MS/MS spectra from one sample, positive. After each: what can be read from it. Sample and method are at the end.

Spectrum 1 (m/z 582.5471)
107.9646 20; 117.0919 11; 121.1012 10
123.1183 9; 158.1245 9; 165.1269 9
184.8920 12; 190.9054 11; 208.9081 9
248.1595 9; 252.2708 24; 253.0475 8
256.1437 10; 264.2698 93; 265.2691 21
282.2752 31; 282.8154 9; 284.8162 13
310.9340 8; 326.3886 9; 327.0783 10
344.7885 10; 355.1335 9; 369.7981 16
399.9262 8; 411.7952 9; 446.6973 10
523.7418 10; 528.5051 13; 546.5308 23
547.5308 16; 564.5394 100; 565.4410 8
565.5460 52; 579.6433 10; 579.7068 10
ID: The ion is C36H72NO4+. Retention 8.7 min.

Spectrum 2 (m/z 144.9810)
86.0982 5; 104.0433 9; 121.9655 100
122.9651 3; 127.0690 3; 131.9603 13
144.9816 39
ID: Best ion formula, uncertain: C2H7ClO3P+. This scan alone may not settle the call. Some main peaks are unassigned, so the spectrum may be mixed. Retention 8.5 min.

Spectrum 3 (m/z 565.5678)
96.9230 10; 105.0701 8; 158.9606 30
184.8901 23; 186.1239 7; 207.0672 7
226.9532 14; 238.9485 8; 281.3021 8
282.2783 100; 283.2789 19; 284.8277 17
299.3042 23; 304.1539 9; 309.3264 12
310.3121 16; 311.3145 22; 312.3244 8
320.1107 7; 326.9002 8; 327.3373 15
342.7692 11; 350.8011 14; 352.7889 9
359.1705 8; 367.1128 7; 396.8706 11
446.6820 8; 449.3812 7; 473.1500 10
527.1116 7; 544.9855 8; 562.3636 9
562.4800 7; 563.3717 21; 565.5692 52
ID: Best ion formula, uncertain: C36H73N2O2+. Retention 8.8 min.

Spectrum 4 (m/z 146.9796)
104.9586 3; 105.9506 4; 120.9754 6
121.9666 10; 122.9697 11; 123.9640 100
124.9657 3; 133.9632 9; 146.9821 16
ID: Likely inorganic or metal-containing ion. (p = 0.80). Retention 8.8 min.

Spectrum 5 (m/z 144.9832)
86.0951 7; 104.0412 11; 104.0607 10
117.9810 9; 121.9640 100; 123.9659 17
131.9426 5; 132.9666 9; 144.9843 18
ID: Best ion formula, uncertain: C5H2N2NaS+. This scan alone may not settle the call. Some main peaks are unassigned, so the spectrum may be mixed. Retention 8.3 min.

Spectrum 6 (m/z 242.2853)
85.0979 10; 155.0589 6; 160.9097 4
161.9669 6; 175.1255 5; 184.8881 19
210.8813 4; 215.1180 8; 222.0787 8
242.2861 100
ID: The ion is C16H36N+. This scan alone may not settle the call. Retention 8.5 min.

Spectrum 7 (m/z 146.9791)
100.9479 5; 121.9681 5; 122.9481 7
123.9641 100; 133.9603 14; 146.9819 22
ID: Likely inorganic or metal-containing ion. (p = 0.80). Retention 8.7 min.

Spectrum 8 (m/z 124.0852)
83.0597 5 = C4H7N2+ loss of H4NNa; 116.9727 1; 124.0862 100 = C4H11N3Na+ precursor
ID: Likely formula C4H11N3 ([M+Na]+, ion C4H11N3Na+). This scan alone may not settle the call. (p = 0.79). Retention 8.4 min.

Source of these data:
Organism or sample type: Homo sapiens
Acquired on: impact
Sample metadata: method: C18 reverse phase, ESI positive, Maxis Impact HD; time: day 6; extract: ethanol-water (9:1); material: feces; clinical group: healthy
Title: Malawi Legume Study
Tags: Stool, metabolomics
